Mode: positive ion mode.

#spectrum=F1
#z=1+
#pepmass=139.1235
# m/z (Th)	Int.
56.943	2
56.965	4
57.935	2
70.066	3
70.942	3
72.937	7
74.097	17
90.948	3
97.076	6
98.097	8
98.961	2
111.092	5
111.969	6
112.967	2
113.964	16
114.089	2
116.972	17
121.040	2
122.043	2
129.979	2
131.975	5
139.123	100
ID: Tentative composition C8H15N2+. The call may need more than this one scan. It comes off at 5.3 min.

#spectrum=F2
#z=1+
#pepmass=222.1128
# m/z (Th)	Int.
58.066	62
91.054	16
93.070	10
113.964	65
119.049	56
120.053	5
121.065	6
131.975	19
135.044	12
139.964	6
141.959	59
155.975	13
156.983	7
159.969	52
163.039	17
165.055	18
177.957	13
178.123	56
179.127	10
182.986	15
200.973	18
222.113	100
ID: Tentative composition C12H16NO3+. It comes off at 5.3 min.

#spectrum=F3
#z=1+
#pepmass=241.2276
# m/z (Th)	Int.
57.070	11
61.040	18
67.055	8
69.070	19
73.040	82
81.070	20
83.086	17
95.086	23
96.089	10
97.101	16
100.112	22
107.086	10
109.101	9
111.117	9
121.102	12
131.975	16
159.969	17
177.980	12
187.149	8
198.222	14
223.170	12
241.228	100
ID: Tentative composition C14H29N2O+. A better scan would help confirm this. (p = 0.75). It comes off at 5.3 min.
Annotated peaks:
  241.228 C14H29N2O+ (precursor)
  198.222 C13H28N+ loss of HNCO
  121.102 C9H13+
  111.117 C8H15+
  109.101 C8H13+
  107.086 C8H11+
  100.112 C6H14N+
  97.101 C7H13+
  95.086 C7H11+
  83.086 C6H11+
  81.070 C6H9+
  73.040 C2H5N2O+
  69.070 C5H9+
  67.055 C5H7+
  57.070 C4H9+

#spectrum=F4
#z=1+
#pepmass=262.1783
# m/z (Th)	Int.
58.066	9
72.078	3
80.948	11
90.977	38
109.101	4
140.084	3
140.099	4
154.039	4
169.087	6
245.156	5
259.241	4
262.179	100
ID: Reads as inorganic or metal-containing ion. A better scan would help confirm this. (p = 0.78). It comes off at 5.3 min.

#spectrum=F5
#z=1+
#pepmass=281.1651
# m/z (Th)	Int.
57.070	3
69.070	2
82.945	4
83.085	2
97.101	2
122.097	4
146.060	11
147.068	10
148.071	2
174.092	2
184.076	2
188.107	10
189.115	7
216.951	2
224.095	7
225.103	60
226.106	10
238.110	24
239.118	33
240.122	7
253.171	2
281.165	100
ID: Tentative composition C18H21N2O+. (p = 0.73). It comes off at 5.4 min.
Annotated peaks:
  281.165 C18H21N2O+ (precursor)
  239.118 C15H15N2O+ loss of C3H6
  238.110 C15H14N2O+•
  225.103 C14H13N2O+ loss of C4H8
  224.095 C14H12N2O+•
  189.115 C12H15NO+•
  188.107 C12H14NO+ loss of C6H7N
  147.068 C9H9NO+•
  146.060 C9H8NO+
  122.097 C8H12N+
  57.070 C4H9+

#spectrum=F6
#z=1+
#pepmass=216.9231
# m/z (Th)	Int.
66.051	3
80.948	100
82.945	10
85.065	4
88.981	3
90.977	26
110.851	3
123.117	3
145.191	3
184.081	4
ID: Likely salt cluster ion: C2O2ClF3Na3+. (p = 0.97). It comes off at 5.4 min.

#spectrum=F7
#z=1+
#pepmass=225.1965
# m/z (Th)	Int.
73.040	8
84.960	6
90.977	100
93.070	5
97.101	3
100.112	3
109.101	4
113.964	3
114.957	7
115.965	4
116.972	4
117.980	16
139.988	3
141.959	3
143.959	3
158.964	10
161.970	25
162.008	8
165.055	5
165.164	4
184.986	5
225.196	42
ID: Tentative composition C13H25N2O+. The call may need more than this one scan. Some main peaks are unassigned, so the spectrum may be mixed. It comes off at 5.4 min.

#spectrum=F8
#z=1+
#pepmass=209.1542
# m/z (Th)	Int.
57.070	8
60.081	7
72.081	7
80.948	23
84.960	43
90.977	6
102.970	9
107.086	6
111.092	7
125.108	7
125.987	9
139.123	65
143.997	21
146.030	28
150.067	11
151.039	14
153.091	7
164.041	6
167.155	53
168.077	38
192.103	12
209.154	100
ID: Composition C13H21O2+; not identified further. A better scan would help confirm this. Some main peaks are unassigned, so the spectrum may be mixed. It comes off at 5.4 min.

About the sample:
Sample origin: Rattus norvegicus
Acquired on: Q Exactive
Sex: female
Study: Nicotine Feeding Response Metabolomics
Tags: nicotine, untargetted metabolomics
MassIVE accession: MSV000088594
